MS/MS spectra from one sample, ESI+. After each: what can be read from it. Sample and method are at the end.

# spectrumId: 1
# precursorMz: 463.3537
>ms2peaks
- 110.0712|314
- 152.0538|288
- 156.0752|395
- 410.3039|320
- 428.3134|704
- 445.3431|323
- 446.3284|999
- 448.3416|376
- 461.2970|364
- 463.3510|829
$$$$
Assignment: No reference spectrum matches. Formula: undetermined. Neutral losses: NH3 to 446.3284, H2O to 445.3431. Low-mass fragments fit 156.0752 C6H10N3O2+. Retention 281 s.

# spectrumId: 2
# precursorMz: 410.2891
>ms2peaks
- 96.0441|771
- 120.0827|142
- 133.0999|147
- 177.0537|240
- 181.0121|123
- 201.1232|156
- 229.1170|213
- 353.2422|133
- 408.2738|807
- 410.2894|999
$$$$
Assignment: Ion formula probably C23H40NO5+. Retention 283 s.

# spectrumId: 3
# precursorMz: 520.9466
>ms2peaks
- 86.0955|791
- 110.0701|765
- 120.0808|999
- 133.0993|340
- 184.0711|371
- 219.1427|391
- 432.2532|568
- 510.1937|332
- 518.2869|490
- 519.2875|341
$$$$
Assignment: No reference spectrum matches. Formula: undetermined. Low-mass fragments fit 120.0808 C8H10N+, 110.0701 C5H8N3+, 86.0955 C5H12N+. Often a marker: 120.0808 (phenylalanine immonium), 110.0701 (histidine immonium); isomers are possible. Retention 297 s.

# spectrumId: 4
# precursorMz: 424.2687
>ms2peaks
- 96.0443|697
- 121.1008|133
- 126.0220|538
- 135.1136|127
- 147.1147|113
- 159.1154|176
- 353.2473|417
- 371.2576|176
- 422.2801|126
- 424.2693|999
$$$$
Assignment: Ion formula probably C23H38NO6+. Retention 309 s.

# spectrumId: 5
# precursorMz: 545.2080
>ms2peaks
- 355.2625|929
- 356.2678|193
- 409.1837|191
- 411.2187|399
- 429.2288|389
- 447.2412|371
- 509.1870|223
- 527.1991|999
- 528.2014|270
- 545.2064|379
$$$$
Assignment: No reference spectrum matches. Ranked ion formulas (unconfirmed): C23H37N4O7S2+, score 0.12. Neutral losses: 2 H2O to 509.1870. Retention 311 s.

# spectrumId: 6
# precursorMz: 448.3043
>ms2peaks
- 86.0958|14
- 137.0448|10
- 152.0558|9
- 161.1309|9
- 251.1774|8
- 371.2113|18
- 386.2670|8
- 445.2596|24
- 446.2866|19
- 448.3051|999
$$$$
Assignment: Ion formula probably C26H42NO5+. Retention 314 s.

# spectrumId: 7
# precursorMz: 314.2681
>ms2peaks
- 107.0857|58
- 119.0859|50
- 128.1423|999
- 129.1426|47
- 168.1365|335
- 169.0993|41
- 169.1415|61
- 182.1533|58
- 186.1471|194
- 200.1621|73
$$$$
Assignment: The ion is C18H36NO3+. A better scan would help confirm this. Confidence 0.91. Retention 321 s.

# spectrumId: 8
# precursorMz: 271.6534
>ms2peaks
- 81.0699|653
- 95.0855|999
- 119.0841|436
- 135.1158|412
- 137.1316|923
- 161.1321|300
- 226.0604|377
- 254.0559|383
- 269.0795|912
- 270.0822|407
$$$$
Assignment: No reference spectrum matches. Formula: undetermined. Retention 321 s.

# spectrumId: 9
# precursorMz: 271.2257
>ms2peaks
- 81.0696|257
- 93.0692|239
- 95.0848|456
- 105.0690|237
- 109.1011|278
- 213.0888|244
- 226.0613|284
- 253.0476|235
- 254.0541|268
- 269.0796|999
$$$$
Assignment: The ion is C16H31O3+. This ion alone may not settle the call. Confidence 0.98. Retention 324 s.

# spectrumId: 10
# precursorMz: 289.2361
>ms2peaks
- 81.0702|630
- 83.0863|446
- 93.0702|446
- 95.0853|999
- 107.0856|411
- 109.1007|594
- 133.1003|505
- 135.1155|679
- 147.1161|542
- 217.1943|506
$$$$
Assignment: Likely formula C16H32O4 ([M+H]+, ion C16H33O4+). Confidence 1.00. Retention 325 s.
Chance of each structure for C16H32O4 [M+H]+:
- 9,16-dihydroxy-palmitic acid, O=C(O)CCCCCCCC(O)CCCCCCCO: 0.06
- 10,16-dihydroxyhexadecanoic acid, O=C(O)CCCCCCCCC(O)CCCCCCO: 0.05
- 8,16-dihydroxyhexadecanoic acid, O=C(O)CCCCCCC(O)CCCCCCCCO: 0.04
- other: 0.85

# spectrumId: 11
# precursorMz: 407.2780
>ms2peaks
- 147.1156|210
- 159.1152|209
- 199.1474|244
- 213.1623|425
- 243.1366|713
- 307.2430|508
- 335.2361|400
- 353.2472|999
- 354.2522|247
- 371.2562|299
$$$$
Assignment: Likely 3-alpha-7-beta-12-keto, CC(CCC(=O)O)C1CCC2C3C(O)CC4CC(O)CCC4(C)C3CC(=O)C12C (C24H38O5, [M+H]+). Confidence 0.80. Retention 330 s.
Chance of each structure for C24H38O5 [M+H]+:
- 3-alpha-7-beta-12-keto, CC(CCC(=O)O)C1CCC2C3C(O)CC4CC(O)CCC4(C)C3CC(=O)C12C: 0.80
- CC(CCC(=O)O)C1CC(=O)C2C3CCC4CC(O)CCC4(C)C3CC(O)C12C: 0.03
- other: 0.17

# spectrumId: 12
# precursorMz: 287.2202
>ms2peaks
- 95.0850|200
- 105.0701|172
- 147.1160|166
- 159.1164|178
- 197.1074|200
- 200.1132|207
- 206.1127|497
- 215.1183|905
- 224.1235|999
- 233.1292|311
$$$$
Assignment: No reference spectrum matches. Formula: undetermined. Low-mass fragments fit 95.0850 C7H11+. Retention 333 s.

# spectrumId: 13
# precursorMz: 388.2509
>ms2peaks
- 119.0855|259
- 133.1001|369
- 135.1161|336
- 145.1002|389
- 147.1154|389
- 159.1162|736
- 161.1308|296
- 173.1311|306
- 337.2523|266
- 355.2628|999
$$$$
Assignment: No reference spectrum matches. Formula: undetermined. Low-mass fragments fit 159.1162 C12H15+, 147.1154 C11H15+, 145.1002 C11H13+, 135.1161 C10H15+, 133.1001 C10H13+. Retention 334 s.

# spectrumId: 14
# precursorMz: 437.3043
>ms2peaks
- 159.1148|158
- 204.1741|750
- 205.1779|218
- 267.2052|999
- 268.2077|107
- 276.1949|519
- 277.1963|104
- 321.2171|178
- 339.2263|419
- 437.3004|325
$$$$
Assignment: The ion is C29H41O3+. This ion alone may not settle the call. Much of the strong signal is not assigned to this ion. Retention 345 s.

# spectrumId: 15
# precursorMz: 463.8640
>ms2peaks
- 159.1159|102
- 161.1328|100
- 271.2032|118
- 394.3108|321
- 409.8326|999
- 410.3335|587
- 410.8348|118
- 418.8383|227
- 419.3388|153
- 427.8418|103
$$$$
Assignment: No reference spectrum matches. Formula: undetermined. Neutral losses: 2 H2O to 427.8418, 3 H2O to 409.8326. Low-mass fragments fit 159.1159 C12H15+. Retention 359 s.

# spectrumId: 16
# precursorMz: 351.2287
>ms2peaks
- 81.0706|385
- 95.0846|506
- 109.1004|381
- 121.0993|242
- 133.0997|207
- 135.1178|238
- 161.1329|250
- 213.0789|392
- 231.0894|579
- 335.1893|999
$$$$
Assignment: Ion formula probably C24H31O2+. Possibly formed in the source. Much of the strong signal is not assigned to this ion. Retention 366 s.

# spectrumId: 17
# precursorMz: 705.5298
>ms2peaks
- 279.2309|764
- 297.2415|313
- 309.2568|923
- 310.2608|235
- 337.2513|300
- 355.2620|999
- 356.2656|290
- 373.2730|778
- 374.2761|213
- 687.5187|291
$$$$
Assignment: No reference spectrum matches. Formula: undetermined. Neutral losses: H2O to 687.5187. Retention 372 s.

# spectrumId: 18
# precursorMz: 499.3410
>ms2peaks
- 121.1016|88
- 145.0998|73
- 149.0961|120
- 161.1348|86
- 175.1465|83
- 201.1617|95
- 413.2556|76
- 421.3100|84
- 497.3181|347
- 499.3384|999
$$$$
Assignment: Ion formula probably C31H47O5+. Retention 384 s.

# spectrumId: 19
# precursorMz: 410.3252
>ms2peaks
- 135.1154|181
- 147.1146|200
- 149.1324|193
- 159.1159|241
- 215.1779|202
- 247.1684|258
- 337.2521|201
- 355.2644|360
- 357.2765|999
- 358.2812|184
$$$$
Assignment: [M+NH4]+ of C24H40O4; probably Deoxycholic acid, CC(CCC(=O)O)C1CCC2C3CCC4CC(O)CCC4(C)C3CC(O)C12C or a near isomer. Confidence 0.88. Retention 403 s.
Chance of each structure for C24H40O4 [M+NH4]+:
- Deoxycholic acid, CC(CCC(=O)O)C1CCC2C3CCC4CC(O)CCC4(C)C3CC(O)C12C: 0.14
- Hyodeoxycholic acid, CC(CCC(=O)O)C1CCC2C3CC(O)C4CC(O)CCC4(C)C3CCC12C: 0.11
- ChenoDeoxyCholic acid, CC(CCC(=O)O)C1CCC2C3C(O)CC4CC(O)CCC4(C)C3CCC12C: 0.07
- CC1CCC2(C)C(C1)CC(O)C1C3CCC(C(C)CCC(=O)O)C3C(O)CC12: 0.06
- CC(CCC(=O)O)C1CCC2C3CCC4CC(O)CCC4(C)C3C(O)CC12C: 0.04
- other: 0.58

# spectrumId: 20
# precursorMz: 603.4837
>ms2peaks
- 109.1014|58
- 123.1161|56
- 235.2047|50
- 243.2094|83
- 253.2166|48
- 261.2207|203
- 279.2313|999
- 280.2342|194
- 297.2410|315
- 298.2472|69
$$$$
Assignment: Ion formula probably C34H67O8+. Confidence 0.77. Retention 416 s.

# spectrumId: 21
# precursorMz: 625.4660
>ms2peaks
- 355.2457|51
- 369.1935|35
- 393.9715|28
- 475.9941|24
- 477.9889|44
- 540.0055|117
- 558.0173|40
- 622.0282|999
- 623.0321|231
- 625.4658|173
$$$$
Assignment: Ion formula probably C34H66NaO8+. This ion alone may not settle the call. Much of the strong signal is not assigned to this ion. Retention 416 s.

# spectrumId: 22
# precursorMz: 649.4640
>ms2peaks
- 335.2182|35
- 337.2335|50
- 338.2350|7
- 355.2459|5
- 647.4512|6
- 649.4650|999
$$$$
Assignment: Ion formula probably C36H66NaO8+. This ion alone may not settle the call. Confidence 0.76. Retention 444 s.

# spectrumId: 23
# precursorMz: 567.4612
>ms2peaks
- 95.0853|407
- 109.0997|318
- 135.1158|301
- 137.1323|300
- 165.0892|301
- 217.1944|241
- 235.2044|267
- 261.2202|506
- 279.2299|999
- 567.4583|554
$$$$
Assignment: Ion formula probably C34H63O6+. Confidence 0.52. Retention 467 s.

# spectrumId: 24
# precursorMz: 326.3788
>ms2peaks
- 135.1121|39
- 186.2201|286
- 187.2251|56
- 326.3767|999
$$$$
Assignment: [M]+ of C22H48N; a weak lead is Didecyl-dimethylammonium, CCCCCCCCCC[N+](C)(C)CCCCCCCCCC or something close to it. Class: Organonitrogen compounds. A better scan would help confirm this. Confidence 0.61. Retention 472 s.
Chance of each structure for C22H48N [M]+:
- Didecyl-dimethylammonium, CCCCCCCCCC[N+](C)(C)CCCCCCCCCC: 0.61
- other: 0.39

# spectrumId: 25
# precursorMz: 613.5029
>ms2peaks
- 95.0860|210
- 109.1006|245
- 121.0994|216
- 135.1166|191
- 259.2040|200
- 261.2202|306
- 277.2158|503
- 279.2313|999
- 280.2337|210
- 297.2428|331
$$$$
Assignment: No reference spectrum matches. Formula: undetermined. Low-mass fragments fit 135.1166 C10H15+, 109.1006 C8H13+. Retention 494 s.

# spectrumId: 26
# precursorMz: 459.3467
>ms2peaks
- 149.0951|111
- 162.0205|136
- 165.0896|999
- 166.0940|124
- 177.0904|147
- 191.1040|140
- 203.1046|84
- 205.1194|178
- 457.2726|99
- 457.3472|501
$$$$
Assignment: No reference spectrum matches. Formula: undetermined. Retention 508 s.

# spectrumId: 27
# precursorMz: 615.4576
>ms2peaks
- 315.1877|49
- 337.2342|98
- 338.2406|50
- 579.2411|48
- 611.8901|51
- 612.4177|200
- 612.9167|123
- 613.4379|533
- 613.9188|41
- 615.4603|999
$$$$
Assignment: Ion formula probably C36H64NaO6+. Retention 529 s.

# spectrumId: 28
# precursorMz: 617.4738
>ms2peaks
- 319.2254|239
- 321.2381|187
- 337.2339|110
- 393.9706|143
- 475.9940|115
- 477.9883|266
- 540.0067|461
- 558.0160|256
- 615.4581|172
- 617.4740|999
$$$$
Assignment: Ion formula probably C36H66NaO6+. A better scan would help confirm this. Retention 545 s.

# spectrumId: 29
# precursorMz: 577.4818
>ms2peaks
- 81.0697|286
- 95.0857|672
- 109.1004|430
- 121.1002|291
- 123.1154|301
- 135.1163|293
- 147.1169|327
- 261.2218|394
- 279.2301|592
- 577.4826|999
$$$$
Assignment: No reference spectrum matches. Ranked ion formulas (unconfirmed): C36H65O5+, score 0.74. The first would be C36H64O5 as [M+H]+. Low-mass fragments fit 147.1169 C11H15+, 135.1163 C10H15+, 123.1154 C9H15+, 109.1004 C8H13+, 95.0857 C7H11+. Retention 547 s.

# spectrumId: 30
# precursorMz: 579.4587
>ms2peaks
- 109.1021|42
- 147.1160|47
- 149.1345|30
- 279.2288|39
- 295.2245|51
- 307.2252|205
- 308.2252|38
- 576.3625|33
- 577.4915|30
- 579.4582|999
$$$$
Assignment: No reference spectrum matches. Formula: undetermined. Low-mass fragments fit 147.1160 C11H15+. Retention 555 s.

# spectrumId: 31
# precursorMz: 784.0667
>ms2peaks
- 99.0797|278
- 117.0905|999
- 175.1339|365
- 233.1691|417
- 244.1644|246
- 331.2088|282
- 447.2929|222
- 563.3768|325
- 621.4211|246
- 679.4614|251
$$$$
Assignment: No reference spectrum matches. Formula: undetermined. Low-mass fragments fit 117.0905 C6H13O2+. Retention 598 s.

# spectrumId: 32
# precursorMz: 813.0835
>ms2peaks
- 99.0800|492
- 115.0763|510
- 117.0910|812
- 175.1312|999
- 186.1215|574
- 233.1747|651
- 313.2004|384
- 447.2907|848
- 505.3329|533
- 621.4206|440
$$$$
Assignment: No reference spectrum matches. Formula: undetermined. Low-mass fragments fit 117.0910 C6H13O2+, 99.0800 C6H11O+. Retention 610 s.

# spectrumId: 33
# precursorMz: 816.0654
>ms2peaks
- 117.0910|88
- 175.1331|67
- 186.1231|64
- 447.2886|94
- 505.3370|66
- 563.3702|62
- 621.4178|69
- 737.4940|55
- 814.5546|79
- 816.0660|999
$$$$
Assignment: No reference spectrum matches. Formula: undetermined. Low-mass fragments fit 117.0910 C6H13O2+. Retention 612 s.

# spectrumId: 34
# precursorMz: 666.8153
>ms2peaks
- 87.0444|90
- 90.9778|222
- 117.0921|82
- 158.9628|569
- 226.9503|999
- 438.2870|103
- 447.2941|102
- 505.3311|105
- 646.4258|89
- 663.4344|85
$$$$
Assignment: Reads as inorganic or metal-containing ion. Confidence 0.80. Retention 727 s.

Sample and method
Organism or sample type: Mus musculus
MS platform: maXis
Preparation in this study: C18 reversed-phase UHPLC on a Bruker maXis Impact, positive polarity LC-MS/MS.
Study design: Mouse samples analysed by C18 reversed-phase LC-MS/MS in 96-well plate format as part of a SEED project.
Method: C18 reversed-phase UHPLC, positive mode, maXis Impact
Dataset: SEED - select analysis files
